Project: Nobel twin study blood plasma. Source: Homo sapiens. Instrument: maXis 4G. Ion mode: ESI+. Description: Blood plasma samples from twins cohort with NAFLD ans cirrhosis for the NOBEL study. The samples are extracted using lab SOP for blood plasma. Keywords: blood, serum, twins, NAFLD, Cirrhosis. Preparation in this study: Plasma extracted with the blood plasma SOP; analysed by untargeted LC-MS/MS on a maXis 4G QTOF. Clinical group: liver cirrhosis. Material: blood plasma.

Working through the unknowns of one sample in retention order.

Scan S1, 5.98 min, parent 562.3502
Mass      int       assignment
86.0948   61
104.1066  294       C5H14NO+
124.9980  67
184.0729  999       C5H15NO4P+
258.1089  39
503.2760  36
524.3090  24
542.3240  597
543.3257  286
544.3411  208
545.3452  109       C28H52NO7P+•
560.3358  76
562.3465  95        precursor
Annotation: Likely the lipid PC 20:2 (C28H52NO8P, [M+H]+). Confidence 0.77.

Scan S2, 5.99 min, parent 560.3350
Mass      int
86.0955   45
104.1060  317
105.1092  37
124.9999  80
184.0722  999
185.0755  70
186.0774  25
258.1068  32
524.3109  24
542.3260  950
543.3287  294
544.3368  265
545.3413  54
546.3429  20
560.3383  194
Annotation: Likely the lipid LPC 20:4;O (C28H50NO8P, [M+H]+).

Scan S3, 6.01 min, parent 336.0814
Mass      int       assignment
111.0296  15
113.0141  45        C6H6Cl+
125.0146  95        C7H6Cl+
126.0162  17
127.0081  14
128.9873  15
141.0121  102
147.0541  15
152.0252  80        C8H7ClN+
154.0393  46
156.0458  30
169.0050  51        C8H6ClO2+
169.0416  33        C9H10ClO+
171.0111  19
175.0895  17
187.1426  18
191.0634  17
196.9874  18
197.0396  69        C7H14ClO2S+
198.0659  150
199.0357  14
199.0697  36
200.0611  17
201.0681  27        C10H14ClO2+
226.0625  573       C11H13ClNO2+
227.0686  60
228.0588  150
250.0729  14
262.0415  16
277.0244  14
293.1821  18
297.1177  18
300.1992  23
317.0921  16
319.9312  19
336.0825  999       precursor
Annotation: C17H19ClNO2S+; most likely C17H18ClNO2S as [M+H]+. No structure assigned. Class: Carboxylic acids and derivatives. Confidence 0.88.
Structure candidates for C17H18ClNO2S [M+H]+, most likely first: ethyl clopidogrel, CCOC(=O)C(c1ccccc1Cl)N1CCc2sccc2C1, p=0.39 | CCOC(=O)C(c1ccccc1Cl)N1CCc2ccsc2C1, p=0.28 | COC(=O)C(c1ccccc1CCl)N1CCc2sccc2C1, p=0.05 | other, p=0.28

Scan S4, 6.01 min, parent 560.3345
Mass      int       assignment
81.0714   25
86.0961   23
104.1066  487       C5H14NO+
125.0006  66
126.0038  24
133.0263  37
135.1142  25
166.0654  41        C12H8N+
168.0973  23
184.0729  999       C5H15NO4P+
185.0783  130
243.2292  21
268.9412  20
296.9559  26
329.0970  22
376.6547  26
388.3383  24
400.0526  30
439.1565  21
466.9825  20
483.7372  21
524.2615  25
524.3190  57
526.3353  52
540.0106  25
542.0751  31
542.2487  21
542.3231  420       C28H49NO7P+ (loss of H2O)
543.3234  116
544.2373  28
544.2876  39
544.3394  694
545.3354  98
557.3472  21
Annotation: Likely the lipid LPC 20:4;O (C28H50NO8P, [M+H]+). Confidence 0.78.

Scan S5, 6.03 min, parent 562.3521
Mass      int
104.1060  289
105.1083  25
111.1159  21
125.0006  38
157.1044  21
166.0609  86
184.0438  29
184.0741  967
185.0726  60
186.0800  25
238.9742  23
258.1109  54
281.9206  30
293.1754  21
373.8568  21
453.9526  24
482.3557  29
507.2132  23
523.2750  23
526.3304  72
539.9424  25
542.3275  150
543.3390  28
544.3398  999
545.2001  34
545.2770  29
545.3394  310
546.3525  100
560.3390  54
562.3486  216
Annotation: Ion formula C28H53NO8P+; adduct and structure open. A better scan would help confirm this.

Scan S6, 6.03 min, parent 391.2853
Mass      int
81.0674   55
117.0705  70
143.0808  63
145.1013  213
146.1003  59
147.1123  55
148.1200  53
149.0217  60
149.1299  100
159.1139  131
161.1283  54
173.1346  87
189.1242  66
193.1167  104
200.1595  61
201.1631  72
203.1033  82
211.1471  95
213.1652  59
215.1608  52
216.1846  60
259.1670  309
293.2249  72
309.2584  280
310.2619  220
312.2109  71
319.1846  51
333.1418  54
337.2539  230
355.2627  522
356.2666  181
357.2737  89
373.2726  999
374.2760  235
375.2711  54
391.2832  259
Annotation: Ion formula C24H39O4+; adduct and structure open. A better scan would help confirm this.

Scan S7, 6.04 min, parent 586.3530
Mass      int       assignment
86.0980   202
104.1070  855       C5H14NO+
124.9978  308
138.9592  106
165.1127  178       C7H17O4+
184.0725  999       C5H15NO4P+
184.9807  110
185.0758  202
197.0968  116
249.1160  113
297.1184  120
354.0265  130
389.2686  113       C24H37O4+
403.2386  103
407.1324  161
408.9704  110
418.0034  168
418.9219  144
437.9095  120
447.2505  140       C22H40O7P+
448.2464  150       C21H39NO7P+
488.1792  110
489.9548  103
515.2151  96
525.2524  99
532.9368  99
541.0582  106
547.0061  106
550.3325  192
566.3182  96
567.3203  140
568.3372  985       C30H51NO7P+ (loss of H2O)
569.3447  181       C30H52NO7P+•
570.3591  178
583.3626  99
584.3312  366
Annotation: A weak lead: PC 22:4, C30H52NO8P, [M+H]+. A better scan would help confirm this. Confidence 0.68.

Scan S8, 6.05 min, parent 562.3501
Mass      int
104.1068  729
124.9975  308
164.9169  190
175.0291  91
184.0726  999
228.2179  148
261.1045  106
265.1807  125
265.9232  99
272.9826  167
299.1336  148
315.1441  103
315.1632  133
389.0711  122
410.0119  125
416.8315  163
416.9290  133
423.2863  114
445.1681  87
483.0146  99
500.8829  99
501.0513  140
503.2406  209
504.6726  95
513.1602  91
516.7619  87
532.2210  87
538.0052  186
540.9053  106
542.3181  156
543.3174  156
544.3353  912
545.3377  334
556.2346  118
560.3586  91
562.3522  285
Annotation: A weak lead: PC 20:2, C28H52NO8P, [M+H]+.

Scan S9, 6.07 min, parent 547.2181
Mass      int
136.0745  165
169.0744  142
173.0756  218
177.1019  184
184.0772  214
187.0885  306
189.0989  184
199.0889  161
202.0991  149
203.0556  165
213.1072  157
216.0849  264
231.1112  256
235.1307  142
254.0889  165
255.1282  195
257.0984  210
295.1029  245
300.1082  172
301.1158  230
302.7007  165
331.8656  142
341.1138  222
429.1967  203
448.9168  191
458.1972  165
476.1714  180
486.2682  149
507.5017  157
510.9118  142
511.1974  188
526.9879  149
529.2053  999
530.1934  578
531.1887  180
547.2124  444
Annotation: Precursor loses H2O to 529.2053, 2 H2O to 511.1974.

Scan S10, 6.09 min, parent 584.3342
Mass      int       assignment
95.0845   51        C7H11+
104.1057  463
107.9671  52
119.0570  68
125.0003  206       C2H6O4P+
147.9952  51
151.9441  52
155.0920  98
184.0112  66
184.0725  993       C5H15NO4P+
185.0731  186
187.0229  48
225.1068  52
228.9020  55
258.1105  57        C8H21NO6P+
260.9788  46        C8H6O8P+
297.1267  92        C22H17O+
333.1129  51
335.2278  61
338.2623  46
369.1999  49
369.2228  57
411.0157  48
411.3219  77
480.2049  58
488.2953  48
504.1917  48
523.2477  61
553.0842  48
566.3209  999       C30H49NO7P+ (loss of H2O)
567.3259  363
568.3351  335
569.3389  101
570.3404  85
581.3120  58
584.3391  466       precursor
Annotation: C30H51NO8P+; most likely C30H50NO8P as [M+H]+. No structure assigned. Class: Glycerophospholipids. Confidence 0.89.

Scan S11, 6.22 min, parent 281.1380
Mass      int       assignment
85.0263   63
87.0432   173       C4H7O2+
99.0446   89        C5H7O2+
107.0855  211       C8H11+
112.9899  35
113.0202  35
119.0819  54
129.0560  200
135.0409  74
135.0796  999       C9H11O+
136.0837  44
147.0660  138
153.0971  49
165.1526  54
189.1559  36
221.1233  84
245.0941  38
247.1529  60
279.1999  35
Annotation: Best ion formula, uncertain: C15H21O5+. A better scan would help confirm this. Confidence 0.88.

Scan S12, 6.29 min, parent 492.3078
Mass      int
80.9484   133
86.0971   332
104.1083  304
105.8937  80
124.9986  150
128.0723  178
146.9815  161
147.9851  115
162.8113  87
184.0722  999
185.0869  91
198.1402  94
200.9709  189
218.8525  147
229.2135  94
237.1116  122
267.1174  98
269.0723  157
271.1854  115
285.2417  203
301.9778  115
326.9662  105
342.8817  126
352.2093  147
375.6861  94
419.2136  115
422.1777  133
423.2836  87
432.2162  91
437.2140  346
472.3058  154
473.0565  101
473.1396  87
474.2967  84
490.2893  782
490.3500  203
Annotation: Likely the lipid LPC 16:2 (C24H46NO7P, [M+H]+).

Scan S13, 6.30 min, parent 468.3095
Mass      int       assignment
86.0965   30
124.9996  31
184.0736  999       C5H15NO4P+
185.0724  46
235.1350  24
283.1064  21
307.1185  24
327.2101  23
450.3049  23
468.3115  414       precursor
Annotation: Ion formula C22H47NO7P+; adduct and structure open. A better scan would help confirm this. Confidence 0.97.

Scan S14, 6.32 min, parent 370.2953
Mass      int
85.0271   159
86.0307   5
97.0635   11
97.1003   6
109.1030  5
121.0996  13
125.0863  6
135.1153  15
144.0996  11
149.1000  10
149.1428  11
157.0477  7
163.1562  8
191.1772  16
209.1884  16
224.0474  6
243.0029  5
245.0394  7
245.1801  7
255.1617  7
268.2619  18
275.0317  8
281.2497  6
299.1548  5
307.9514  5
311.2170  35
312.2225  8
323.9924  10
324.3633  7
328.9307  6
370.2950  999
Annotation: Ion formula C21H40NO4+; adduct and structure open. A better scan would help confirm this.

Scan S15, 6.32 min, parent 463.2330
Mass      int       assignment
85.0645   107       C5H9O+
120.0882  85
141.0173  316       C6H5O4+
149.0603  299       C9H9O2+
164.9155  116
175.0744  152       C11H11O2+
184.0751  121
188.1201  88
191.1066  667       C12H15O2+
192.1098  121
198.0720  119
205.1225  180       C13H17O2+
209.1230  135
214.1312  90
217.1208  529       C14H17O2+
230.9036  83
236.8788  93
245.1613  123
274.9763  88
275.1165  83
276.2645  112
278.2764  83
285.0951  100       C13H17O7+
285.1855  150       C19H25O2+
287.1987  999       C19H27O2+
288.2093  261
367.1398  216
396.2823  116
422.9652  100
426.3219  256
428.3221  130
440.1850  95
444.2337  123
444.3354  154
445.3252  166
461.7184  126
Annotation: Best ion formula, uncertain: C25H35O8+. Confidence 0.55.
